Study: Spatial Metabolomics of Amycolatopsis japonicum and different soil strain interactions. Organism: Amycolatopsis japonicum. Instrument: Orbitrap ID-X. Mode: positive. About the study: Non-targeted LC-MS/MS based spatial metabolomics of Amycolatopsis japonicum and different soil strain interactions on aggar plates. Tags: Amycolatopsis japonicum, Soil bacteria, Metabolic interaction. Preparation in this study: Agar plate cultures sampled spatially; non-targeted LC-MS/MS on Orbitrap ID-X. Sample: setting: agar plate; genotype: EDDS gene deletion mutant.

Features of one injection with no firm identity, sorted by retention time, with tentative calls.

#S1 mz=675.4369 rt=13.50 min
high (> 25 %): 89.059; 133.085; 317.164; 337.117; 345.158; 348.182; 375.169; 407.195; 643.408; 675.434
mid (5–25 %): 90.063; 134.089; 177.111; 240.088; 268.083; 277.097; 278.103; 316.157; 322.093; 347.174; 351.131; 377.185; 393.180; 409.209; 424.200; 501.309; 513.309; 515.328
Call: Precursor loses CH4O to 643.408. Low-mass fragments fit 89.059 C4H9O2+. No formula scored well. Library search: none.

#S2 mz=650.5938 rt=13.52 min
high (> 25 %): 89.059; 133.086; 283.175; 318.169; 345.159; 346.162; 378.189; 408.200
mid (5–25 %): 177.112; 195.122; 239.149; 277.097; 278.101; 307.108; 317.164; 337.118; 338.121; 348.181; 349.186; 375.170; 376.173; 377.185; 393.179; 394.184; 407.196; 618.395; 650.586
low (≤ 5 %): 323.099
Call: Low-mass fragments fit 133.086 C6H13O3+, 89.059 C4H9O2+. No formula scored well. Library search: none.

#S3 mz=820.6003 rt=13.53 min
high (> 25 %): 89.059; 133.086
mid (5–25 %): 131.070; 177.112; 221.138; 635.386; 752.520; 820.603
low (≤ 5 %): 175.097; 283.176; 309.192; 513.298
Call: Best ion formula, uncertain: C40H86NO15+. The call may need more than this one scan.
Candidates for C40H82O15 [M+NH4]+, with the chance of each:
  CCCCCCCCCCCCOCCOCCOCCOCCOCCOCCOCCOCCOCCOCCOCCOCCOCCOCCO 0.30
  other 0.70
Annotated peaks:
  m/z 89.059 C4H9O2+
  m/z 131.070 C6H11O3+
  m/z 133.086 C6H13O3+
  m/z 175.097 C8H15O4+
  m/z 177.112 C8H17O4+
  m/z 221.138 C10H21O5+
  m/z 283.176 C12H27O7+
  m/z 635.386 C28H59O15+
  m/z 820.603 precursor

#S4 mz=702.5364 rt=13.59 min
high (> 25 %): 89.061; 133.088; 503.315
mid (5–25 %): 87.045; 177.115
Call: Best ion formula, uncertain: C35H76NO12+.

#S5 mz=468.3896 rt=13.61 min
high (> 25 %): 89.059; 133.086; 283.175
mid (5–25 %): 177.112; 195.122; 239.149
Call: Ion C24H54NO7+, likely [M+NH4]+ of C24H50O7; structure open.
Candidates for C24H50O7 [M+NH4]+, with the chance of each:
  Hexaethylene glycol monododecyl ether, CCCCCCCCCCCCOCCOCCOCCOCCOCCOCCO 0.38
  CCCCCCCCCCC(C)OCCOCCOCCOCCOCCOCCO (in silico) 0.05
  other 0.57
Annotated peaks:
  m/z 195.122 C8H19O5+
  m/z 239.149 C10H23O6+
  m/z 283.175 C12H27O7+

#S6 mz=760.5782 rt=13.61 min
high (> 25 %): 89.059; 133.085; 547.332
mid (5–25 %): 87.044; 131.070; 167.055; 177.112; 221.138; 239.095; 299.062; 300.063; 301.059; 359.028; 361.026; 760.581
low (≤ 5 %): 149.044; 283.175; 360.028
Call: Best ion formula, uncertain: C38H82NO13+.
Annotated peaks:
  m/z 87.044 C4H7O2+
  m/z 89.059 C4H9O2+
  m/z 131.070 C6H11O3+
  m/z 133.085 C6H13O3+
  m/z 149.044 C5H9O5+
  m/z 167.055 C5H11O6+
  m/z 177.112 C8H17O4+
  m/z 221.138 C10H21O5+
  m/z 283.175 C12H27O7+
  m/z 547.332 C24H51O13+
  m/z 760.581 precursor

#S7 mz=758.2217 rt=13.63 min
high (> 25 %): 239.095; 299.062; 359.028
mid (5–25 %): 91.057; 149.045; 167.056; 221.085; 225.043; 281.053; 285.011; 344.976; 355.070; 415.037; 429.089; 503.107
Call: Likely siloxane background ion.

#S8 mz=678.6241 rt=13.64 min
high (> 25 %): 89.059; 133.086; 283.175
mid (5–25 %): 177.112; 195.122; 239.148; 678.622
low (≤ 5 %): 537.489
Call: Low-mass fragments fit 133.086 C6H13O3+, 89.059 C4H9O2+. No formula scored well. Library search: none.

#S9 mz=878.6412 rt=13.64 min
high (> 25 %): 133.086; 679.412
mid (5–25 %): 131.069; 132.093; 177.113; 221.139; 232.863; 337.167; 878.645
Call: Best ion formula, uncertain: C43H92NO16+.
Candidates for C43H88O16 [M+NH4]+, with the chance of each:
  CCCCCCCCCCCCCOCCOCCOCCOCCOCCOCCOCCOCCOCCOCCOCCOCCOCCOCCOCCO 0.32
  other 0.68
Annotated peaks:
  m/z 131.069 C6H11O3+
  m/z 133.086 C6H13O3+
  m/z 177.113 C8H17O4+
  m/z 679.412 C30H63O16+
  m/z 878.645 precursor

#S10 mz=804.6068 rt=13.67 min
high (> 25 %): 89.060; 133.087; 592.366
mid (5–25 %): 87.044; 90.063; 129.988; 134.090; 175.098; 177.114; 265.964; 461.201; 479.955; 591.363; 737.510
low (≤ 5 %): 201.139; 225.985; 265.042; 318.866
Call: Low-mass fragments fit 89.060 C4H9O2+, 87.044 C4H7O2+. No formula scored well. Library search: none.

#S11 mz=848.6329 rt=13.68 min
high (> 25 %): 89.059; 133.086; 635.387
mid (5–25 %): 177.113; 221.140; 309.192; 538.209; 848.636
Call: Best ion formula, uncertain: C42H90NO15+.
Candidates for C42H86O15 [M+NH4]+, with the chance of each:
  CCCCCCCCCCCCCCOCCOCCOCCOCCOCCOCCOCCOCCOCCOCCOCCOCCOCCOCCO 0.46
  other 0.54
Annotated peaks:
  m/z 89.059 C4H9O2+
  m/z 133.086 C6H13O3+
  m/z 177.113 C8H17O4+
  m/z 848.636 precursor

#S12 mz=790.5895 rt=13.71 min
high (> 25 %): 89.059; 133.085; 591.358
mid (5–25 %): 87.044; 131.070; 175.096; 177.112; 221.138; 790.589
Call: Ion C39H84NO14+, likely [M+NH4]+ of C39H80O14; structure open.
Candidates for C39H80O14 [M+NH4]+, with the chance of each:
  CCCCCCCCCCCCCOCCOCCOCCOCCOCCOCCOCCOCCOCCOCCOCCOCCOCCO 0.30
  CCCCCCCCCCCC(C)OCCOCCOCCOCCOCCOCCOCCOCCOCCOCCOCCOCCOCCO (in silico) 0.04
  CC(C)CCCCCCCCCCOCCOCCOCCOCCOCCOCCOCCOCCOCCOCCOCCOCCOCCO 0.04
  other 0.62
Annotated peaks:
  m/z 87.044 C4H7O2+
  m/z 89.059 C4H9O2+
  m/z 131.070 C6H11O3+
  m/z 133.085 C6H13O3+
  m/z 175.096 C8H15O4+
  m/z 177.112 C8H17O4+
  m/z 221.138 C10H21O5+
  m/z 591.358 C26H55O14+
  m/z 790.589 precursor

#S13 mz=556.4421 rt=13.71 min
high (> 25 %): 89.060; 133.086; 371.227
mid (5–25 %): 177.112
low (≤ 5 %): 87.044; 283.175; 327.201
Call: [M+NH4]+ of C28H58O9; probably Octaethylene glycol monododecyl ether, CCCCCCCCCCCCOCCOCCOCCOCCOCCOCCOCCOCCO or a near isomer.
Candidates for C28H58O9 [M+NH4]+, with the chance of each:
  Octaethylene glycol monododecyl ether, CCCCCCCCCCCCOCCOCCOCCOCCOCCOCCOCCOCCO 0.71
  other 0.29
Annotated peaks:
  m/z 87.044 C4H7O2+
  m/z 89.060 C4H9O2+
  m/z 133.086 C6H13O3+
  m/z 177.112 C8H17O4+
  m/z 283.175 C12H27O7+
  m/z 327.201 C14H31O8+
  m/z 371.227 C16H35O9+

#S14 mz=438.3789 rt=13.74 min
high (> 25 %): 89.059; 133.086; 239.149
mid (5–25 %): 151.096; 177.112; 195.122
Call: Ion C23H52NO6+, likely [M+NH4]+ of C23H48O6; structure open.
Candidates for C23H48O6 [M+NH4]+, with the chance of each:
  2-[2-[2-[2-(2-tridecoxyethoxy)ethoxy]ethoxy]ethoxy]ethanol, CCCCCCCCCCCCCOCCOCCOCCOCCOCCO 0.20
  CCCCCCCCCCCC(C)OCCOCCOCCOCCOCCO (in silico) 0.11
  other 0.69
Annotated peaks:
  m/z 151.096 C6H15O4+
  m/z 195.122 C8H19O5+
  m/z 239.149 C10H23O6+

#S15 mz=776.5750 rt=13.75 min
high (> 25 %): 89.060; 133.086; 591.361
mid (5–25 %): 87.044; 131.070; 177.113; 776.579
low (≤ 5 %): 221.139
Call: Best ion formula, uncertain: C38H82NO14+.
Candidates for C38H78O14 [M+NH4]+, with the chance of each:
  CCCCCCCCCCCCOCCOCCOCCOCCOCCOCCOCCOCCOCCOCCOCCOCCOCCO 0.42
  other 0.58
Annotated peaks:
  m/z 87.044 C4H7O2+
  m/z 89.060 C4H9O2+
  m/z 131.070 C6H11O3+
  m/z 133.086 C6H13O3+
  m/z 177.113 C8H17O4+
  m/z 221.139 C10H21O5+
  m/z 776.579 precursor

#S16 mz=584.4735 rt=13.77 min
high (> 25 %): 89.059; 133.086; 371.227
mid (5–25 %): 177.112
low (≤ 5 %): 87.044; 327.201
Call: [M+NH4]+ of C30H62O9; a weak lead is CCCCCCCCCCCCCCOCCOCCOCCOCCOCCOCCOCCOCCO or something close to it. Class: Organooxygen compounds.
Candidates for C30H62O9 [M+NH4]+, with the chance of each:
  CCCCCCCCCCCCCCOCCOCCOCCOCCOCCOCCOCCOCCO 0.60
  other 0.40
Annotated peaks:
  m/z 87.044 C4H7O2+
  m/z 89.059 C4H9O2+
  m/z 133.086 C6H13O3+
  m/z 177.112 C8H17O4+
  m/z 327.201 C14H31O8+
  m/z 371.227 C16H35O9+

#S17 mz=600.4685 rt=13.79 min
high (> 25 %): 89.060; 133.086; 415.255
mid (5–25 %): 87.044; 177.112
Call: [M+NH4]+ of C30H62O10; probably Polidocanol, CCCCCCCCCCCCOCCOCCOCCOCCOCCOCCOCCOCCOCCO or a near isomer. Class: Organooxygen compounds.
Candidates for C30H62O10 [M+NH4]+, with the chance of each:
  Polidocanol, CCCCCCCCCCCCOCCOCCOCCOCCOCCOCCOCCOCCOCCO 0.86
  other 0.14
Annotated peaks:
  m/z 87.044 C4H7O2+
  m/z 89.060 C4H9O2+
  m/z 133.086 C6H13O3+
  m/z 177.112 C8H17O4+
  m/z 415.255 C18H39O10+

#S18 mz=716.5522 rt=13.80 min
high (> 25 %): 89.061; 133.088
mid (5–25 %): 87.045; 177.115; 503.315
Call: Best ion formula, uncertain: C36H78NO12+. This scan alone may not settle the call.

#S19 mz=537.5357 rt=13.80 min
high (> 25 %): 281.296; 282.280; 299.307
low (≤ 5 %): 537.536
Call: Ion formula C34H69N2O2+; adduct and structure open.
